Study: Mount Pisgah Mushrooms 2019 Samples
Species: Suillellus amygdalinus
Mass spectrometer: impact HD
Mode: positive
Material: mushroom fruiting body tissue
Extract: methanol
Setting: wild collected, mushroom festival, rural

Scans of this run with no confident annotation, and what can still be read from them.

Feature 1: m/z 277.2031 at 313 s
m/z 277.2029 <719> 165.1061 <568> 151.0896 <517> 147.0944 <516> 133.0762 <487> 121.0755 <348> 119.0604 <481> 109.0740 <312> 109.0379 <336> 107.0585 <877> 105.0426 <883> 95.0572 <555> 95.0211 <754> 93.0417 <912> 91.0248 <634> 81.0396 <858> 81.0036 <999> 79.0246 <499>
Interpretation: By mass alone: 133.0762 C8H9N2+, 121.0755 C7H9N2+, 119.0604 C7H7N2+.

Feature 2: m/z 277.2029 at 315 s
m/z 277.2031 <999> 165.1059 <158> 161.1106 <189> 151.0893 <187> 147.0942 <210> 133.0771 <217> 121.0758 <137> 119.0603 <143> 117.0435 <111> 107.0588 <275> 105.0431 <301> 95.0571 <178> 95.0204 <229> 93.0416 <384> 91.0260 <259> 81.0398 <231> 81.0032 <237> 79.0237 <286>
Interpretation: By mass alone: 121.0758 C7H9N2+, 119.0603 C7H7N2+.

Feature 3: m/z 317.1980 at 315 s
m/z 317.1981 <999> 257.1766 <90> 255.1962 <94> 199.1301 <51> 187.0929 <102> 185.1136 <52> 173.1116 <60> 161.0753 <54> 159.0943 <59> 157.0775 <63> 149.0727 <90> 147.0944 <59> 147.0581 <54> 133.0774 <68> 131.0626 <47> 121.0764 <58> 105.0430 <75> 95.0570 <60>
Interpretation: Mass differences fit C2H4O2 to 257.1766. By mass alone: 121.0764 C7H9N2+.

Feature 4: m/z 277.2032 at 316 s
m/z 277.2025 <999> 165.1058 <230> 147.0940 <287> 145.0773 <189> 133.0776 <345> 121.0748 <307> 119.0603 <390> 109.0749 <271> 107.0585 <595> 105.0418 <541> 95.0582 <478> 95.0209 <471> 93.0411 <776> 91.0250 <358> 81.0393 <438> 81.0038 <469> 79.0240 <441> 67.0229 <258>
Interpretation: By mass alone: 119.0603 C7H7N2+.

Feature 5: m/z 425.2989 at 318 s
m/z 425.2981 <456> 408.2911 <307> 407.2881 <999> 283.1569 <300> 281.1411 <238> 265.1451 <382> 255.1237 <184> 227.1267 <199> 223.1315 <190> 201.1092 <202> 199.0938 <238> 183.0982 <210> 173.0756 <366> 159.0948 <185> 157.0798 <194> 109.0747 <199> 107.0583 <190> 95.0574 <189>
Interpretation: Mass differences fit H2O to 407.2881.

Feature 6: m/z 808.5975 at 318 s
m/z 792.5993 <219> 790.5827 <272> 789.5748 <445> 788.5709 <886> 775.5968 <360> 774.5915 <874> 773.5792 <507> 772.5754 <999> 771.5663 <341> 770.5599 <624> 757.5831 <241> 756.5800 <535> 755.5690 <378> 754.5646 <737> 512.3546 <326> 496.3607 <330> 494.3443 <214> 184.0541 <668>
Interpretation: Mass differences fit H2O to 790.5827, 2 H2O to 772.5754, 3 H2O to 754.5646.

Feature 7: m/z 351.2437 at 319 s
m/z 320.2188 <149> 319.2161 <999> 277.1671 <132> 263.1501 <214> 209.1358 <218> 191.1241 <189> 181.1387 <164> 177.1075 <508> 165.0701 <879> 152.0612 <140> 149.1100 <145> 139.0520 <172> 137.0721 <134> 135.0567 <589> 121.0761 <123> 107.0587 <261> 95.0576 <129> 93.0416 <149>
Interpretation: Tentative composition C23H31N2O+. This scan alone may not settle the call.

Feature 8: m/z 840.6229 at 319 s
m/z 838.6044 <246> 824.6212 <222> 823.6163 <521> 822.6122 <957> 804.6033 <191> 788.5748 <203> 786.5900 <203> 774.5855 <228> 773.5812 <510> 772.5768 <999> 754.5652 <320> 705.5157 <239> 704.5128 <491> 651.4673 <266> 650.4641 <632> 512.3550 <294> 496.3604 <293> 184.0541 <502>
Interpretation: Mass differences fit H2O to 822.6122, 3 H2O to 786.5900.

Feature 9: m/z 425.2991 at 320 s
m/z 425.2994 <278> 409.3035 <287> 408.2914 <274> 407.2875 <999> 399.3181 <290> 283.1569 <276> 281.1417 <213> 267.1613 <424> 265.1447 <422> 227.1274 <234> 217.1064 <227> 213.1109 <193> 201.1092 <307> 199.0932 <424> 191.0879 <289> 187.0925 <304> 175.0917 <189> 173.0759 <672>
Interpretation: Mass differences fit H2O to 407.2875.

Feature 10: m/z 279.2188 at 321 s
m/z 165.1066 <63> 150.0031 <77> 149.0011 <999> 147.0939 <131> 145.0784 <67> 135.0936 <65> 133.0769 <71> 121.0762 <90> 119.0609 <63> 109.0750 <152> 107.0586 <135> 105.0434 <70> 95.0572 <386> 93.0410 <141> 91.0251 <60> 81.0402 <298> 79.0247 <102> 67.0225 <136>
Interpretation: By mass alone: 121.0762 C7H9N2+, 119.0609 C7H7N2+.

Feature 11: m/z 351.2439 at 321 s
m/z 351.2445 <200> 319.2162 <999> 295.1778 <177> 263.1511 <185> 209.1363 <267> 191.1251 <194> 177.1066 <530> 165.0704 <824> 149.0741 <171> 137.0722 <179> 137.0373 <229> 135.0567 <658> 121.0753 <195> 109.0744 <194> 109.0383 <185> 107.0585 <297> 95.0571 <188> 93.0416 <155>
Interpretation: Tentative composition C23H31N2O+. This scan alone may not settle the call.

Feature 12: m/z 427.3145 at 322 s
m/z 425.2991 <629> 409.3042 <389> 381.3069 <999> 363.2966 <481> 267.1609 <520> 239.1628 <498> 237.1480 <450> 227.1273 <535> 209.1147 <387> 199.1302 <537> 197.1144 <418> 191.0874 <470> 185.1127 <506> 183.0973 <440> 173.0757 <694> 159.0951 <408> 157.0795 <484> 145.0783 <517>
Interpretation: Mass differences fit H2O to 409.3042, CH2O2 to 381.3069, CH2O2 + H2O to 363.2966.

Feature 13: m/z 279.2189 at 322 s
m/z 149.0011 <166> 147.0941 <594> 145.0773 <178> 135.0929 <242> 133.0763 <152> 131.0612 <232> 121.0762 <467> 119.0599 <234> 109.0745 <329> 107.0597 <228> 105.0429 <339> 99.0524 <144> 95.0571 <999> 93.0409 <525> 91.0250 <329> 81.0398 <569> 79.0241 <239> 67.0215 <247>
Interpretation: By mass alone: 133.0763 C8H9N2+, 121.0762 C7H9N2+, 119.0599 C7H7N2+, 107.0597 C6H7N2+.

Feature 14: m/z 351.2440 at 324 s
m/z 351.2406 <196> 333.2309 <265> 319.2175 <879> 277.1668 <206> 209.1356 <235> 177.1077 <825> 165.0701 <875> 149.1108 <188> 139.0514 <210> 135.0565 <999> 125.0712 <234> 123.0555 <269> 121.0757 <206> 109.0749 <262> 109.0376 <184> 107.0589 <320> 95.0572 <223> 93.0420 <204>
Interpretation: Tentative composition C23H31N2O+. This scan alone may not settle the call.

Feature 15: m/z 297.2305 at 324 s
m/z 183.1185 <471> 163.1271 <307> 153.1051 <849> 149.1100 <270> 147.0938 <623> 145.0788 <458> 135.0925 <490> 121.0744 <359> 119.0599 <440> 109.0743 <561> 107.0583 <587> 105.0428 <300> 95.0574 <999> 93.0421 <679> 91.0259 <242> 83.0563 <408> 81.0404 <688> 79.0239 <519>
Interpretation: By mass alone: 119.0599 C7H7N2+.

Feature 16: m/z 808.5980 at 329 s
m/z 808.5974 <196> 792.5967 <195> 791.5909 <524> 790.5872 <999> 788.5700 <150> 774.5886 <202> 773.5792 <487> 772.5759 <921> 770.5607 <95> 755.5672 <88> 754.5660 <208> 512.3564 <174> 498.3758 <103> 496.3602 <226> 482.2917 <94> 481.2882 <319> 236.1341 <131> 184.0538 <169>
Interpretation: Mass differences fit H2O to 790.5872, 2 H2O to 772.5759, 3 H2O to 754.5660.

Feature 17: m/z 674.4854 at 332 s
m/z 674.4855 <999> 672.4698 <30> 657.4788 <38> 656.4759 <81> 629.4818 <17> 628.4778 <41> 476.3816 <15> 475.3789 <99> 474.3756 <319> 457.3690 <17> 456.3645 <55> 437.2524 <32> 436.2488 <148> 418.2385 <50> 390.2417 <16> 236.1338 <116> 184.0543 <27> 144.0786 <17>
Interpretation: Mass differences fit H2O to 656.4759, CH2O2 to 628.4778.

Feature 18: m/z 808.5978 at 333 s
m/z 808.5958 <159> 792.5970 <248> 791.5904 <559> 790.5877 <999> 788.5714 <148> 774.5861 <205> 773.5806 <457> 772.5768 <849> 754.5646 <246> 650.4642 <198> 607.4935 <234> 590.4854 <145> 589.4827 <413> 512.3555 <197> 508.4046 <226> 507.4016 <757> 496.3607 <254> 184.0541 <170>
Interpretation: Mass differences fit H2O to 790.5877, 2 H2O to 772.5768, 3 H2O to 754.5646.

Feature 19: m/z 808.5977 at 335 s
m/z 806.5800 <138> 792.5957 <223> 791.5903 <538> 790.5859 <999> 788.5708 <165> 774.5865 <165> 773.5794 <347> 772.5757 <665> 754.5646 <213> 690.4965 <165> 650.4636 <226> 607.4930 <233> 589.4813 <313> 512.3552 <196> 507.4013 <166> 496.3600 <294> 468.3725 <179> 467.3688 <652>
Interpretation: Mass differences fit H2O to 790.5859, 2 H2O to 772.5757, 3 H2O to 754.5646.

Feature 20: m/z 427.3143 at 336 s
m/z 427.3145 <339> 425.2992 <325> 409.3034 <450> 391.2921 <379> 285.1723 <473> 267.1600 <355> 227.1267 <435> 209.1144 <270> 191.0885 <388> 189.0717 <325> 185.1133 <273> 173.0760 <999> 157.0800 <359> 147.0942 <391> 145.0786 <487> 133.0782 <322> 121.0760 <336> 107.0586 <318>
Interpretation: Mass differences fit H2O to 409.3034, 2 H2O to 391.2921. By mass alone: 121.0760 C7H9N2+.

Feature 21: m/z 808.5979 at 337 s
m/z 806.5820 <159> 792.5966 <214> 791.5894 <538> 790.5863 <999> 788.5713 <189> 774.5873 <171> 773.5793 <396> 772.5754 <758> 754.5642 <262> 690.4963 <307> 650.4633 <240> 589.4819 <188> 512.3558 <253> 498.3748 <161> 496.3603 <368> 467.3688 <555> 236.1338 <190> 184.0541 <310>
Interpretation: Mass differences fit H2O to 790.5863, 2 H2O to 772.5754, 3 H2O to 754.5642.

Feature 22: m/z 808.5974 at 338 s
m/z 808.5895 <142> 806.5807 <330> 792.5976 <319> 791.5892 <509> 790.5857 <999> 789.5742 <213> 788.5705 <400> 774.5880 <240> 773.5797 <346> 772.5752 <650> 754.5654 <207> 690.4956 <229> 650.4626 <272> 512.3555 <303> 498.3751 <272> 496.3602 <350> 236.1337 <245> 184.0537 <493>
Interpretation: Mass differences fit H2O to 790.5857, 2 H2O to 772.5752, 3 H2O to 754.5654.

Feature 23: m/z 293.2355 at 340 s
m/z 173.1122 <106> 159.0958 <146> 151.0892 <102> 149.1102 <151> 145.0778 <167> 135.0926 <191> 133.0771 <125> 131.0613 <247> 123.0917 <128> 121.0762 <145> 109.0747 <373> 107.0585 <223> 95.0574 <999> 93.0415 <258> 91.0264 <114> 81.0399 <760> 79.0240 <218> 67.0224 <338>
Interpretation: By mass alone: 123.0917 C7H11N2+, 121.0762 C7H9N2+.

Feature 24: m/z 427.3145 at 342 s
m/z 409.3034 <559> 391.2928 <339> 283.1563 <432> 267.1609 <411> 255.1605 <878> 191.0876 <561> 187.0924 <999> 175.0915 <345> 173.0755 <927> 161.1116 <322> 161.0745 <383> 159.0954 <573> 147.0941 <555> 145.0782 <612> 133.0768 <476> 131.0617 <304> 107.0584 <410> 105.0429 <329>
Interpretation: Mass differences fit H2O to 409.3034, 2 H2O to 391.2928.

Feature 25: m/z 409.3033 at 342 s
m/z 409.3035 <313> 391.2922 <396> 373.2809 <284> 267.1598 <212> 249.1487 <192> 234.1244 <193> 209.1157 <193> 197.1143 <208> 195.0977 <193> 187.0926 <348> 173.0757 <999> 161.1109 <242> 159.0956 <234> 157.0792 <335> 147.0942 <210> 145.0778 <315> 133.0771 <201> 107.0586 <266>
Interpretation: Mass differences fit H2O to 391.2922, 2 H2O to 373.2809.
